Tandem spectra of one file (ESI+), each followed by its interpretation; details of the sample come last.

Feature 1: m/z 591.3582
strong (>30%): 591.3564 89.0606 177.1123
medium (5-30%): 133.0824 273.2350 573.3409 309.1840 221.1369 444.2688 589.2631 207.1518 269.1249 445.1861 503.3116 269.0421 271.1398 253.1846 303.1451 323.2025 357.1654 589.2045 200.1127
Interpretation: Best ion formula, uncertain: C26H55O14+. A better scan would help confirm this. tR 3.0 min.

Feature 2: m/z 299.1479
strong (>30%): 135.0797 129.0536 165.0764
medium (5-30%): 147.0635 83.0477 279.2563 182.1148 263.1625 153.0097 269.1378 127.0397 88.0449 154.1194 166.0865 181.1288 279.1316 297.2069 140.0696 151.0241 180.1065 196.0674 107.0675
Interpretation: Best ion formula, uncertain: C15H23O6+. A better scan would help confirm this. tR 3.0 min.

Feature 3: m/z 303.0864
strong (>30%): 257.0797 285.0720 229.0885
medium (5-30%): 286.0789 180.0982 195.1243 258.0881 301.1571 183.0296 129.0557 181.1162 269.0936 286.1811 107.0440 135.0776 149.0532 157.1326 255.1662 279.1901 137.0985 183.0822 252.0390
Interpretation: Ion formula C16H15O6+; adduct and structure open. tR 3.1 min.

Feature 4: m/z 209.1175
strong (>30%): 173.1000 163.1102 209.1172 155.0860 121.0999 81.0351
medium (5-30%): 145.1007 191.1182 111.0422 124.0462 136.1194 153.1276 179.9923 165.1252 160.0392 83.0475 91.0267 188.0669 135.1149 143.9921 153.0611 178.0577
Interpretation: Best ion formula, uncertain: C12H17O3+. A better scan would help confirm this. tR 3.3 min.

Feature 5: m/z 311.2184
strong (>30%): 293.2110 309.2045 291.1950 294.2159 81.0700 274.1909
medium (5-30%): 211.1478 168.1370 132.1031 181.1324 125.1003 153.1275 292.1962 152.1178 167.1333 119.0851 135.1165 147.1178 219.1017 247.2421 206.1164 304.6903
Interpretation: Fragments with one fitting formula: 152.1178 C8H14N3+, 81.0700 C6H9+. tR 3.4 min.

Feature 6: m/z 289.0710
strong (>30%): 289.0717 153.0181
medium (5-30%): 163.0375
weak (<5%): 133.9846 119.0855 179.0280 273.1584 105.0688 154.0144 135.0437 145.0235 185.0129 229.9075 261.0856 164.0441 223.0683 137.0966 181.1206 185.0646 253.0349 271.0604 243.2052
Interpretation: Ion C15H13O6+, likely [M+H]+ of C15H12O6; structure open. tR 3.7 min.
Candidates for C15H12O6 [M+H]+, with the chance of each: Okanin, O=C(C=Cc1ccc(O)c(O)c1)c1ccc(O)c(O)c1O (0.35) | Eriodictyol, O=C1CC(c2ccc(O)c(O)c2)Oc2cc(O)cc(O)c21 (0.10) | steppogenin, O=C1CC(c2ccc(O)cc2O)Oc2cc(O)cc(O)c21 (0.06) | Isookanin, O=C1CC(c2ccc(O)c(O)c2)Oc2c1ccc(O)c2O (0.05) | other (0.44)
Annotated peaks: m/z 289.0717 C15H13O6+ (precursor) | m/z 271.0604 C15H11O5+ (H2O lost) | m/z 153.0181 C7H5O4+ | m/z 135.0437 C8H7O2+ | m/z 105.0688 C8H9+

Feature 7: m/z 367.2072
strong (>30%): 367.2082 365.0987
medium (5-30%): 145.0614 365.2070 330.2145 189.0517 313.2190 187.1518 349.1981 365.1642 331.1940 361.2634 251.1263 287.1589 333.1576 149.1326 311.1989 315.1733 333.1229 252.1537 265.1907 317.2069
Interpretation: Fragments with one fitting formula: 149.1326 C11H17+. tR 3.7 min.

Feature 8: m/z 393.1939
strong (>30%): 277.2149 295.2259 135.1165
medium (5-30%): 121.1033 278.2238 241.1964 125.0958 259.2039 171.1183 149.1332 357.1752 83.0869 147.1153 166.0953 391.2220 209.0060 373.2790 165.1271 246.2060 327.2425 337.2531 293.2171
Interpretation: Fragments with one fitting formula: 165.1271 C11H17O+, 135.1165 C10H15+, 125.0958 C8H13O+. tR 4.5 min.

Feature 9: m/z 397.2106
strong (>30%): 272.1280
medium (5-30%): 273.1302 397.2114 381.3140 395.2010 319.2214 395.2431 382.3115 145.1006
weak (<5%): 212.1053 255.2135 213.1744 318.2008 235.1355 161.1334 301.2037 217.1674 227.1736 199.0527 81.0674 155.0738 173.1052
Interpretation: Ion C23H29N2O4+, likely [M+H]+ of C23H28N2O4; structure open. A better scan would help confirm this. tR 4.9 min.
Annotated peaks: m/z 397.2114 C23H29N2O4+ (precursor) | m/z 272.1280 C16H18NO3+ | m/z 145.1006 C11H13+

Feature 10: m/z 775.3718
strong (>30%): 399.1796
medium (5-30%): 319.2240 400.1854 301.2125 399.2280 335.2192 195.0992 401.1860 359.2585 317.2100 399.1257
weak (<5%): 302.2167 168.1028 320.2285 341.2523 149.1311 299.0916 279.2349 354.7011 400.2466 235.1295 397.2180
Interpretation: Best ion formula, uncertain: C42H58Cl2N4NaO4+. Another ion of the same compound would help confirm this. tR 5.0 min.
Annotated peaks: m/z 359.2585 C23H35O3+ | m/z 319.2240 C18H32NaO3+ | m/z 195.0992 C9H16NaO3+

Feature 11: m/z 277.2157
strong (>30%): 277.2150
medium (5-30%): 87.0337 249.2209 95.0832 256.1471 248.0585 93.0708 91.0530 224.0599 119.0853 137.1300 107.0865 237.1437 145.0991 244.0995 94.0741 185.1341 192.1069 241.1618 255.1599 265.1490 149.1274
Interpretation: Best ion formula, uncertain: C18H29O2+. Another ion of the same compound would help confirm this. tR 5.0 min.

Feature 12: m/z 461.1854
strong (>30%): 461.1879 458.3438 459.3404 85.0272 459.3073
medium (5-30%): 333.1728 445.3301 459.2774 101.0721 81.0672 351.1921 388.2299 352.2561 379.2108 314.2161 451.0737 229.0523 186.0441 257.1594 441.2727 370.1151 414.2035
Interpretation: Unassigned. tR 6.3 min.

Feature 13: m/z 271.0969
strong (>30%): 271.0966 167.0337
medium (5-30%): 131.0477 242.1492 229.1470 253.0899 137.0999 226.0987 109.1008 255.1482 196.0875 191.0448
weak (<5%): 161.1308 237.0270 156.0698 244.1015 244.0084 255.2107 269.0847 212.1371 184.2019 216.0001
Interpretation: Tentatively 5-hydroxy-7-methoxy-2-phenyl-2,3-dihydrochromen-4-one, COc1cc(O)c2c(c1)OC(c1ccccc1)CC2=O or a related isomer (C16H14O4, [M+H]+). tR 6.9 min.

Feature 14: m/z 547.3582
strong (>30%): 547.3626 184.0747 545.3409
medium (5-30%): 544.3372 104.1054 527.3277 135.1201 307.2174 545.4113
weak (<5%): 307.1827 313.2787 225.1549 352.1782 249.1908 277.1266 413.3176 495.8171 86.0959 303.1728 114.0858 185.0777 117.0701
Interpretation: Best ion formula, uncertain: C28H53NO7P+. The selected precursor is its M+1 isotope peak. tR 7.4 min.

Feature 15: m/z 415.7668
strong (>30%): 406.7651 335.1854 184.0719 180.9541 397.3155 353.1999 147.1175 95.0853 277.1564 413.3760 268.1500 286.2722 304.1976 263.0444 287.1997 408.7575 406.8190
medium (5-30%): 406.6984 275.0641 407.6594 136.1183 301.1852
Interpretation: Fragments with one fitting formula: 95.0853 C7H11+. tR 7.5 min.

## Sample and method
Species: Mus musculus
Instrument: maXis
Extract: ethanol-water (9:1)
Method: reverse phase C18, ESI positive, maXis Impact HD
Strain: C57Bl/6
Health: HCC
Treatment: high-fat diet
Antibiotics: none
Material: feces
Time: 11 months
Study: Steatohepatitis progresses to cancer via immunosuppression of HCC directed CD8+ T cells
